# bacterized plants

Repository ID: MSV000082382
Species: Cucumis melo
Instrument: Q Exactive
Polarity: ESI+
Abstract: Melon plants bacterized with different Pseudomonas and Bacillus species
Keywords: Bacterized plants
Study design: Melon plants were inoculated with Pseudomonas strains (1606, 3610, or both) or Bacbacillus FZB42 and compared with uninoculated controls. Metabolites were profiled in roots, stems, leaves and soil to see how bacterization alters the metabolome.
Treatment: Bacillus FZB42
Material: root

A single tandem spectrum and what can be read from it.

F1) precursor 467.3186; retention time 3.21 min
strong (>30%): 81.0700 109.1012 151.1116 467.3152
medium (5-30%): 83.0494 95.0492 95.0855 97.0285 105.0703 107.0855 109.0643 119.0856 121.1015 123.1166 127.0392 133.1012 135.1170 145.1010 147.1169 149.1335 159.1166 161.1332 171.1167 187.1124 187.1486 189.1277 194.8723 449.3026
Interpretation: Ion formula probably C30H43O4+. This scan alone may not settle the call.
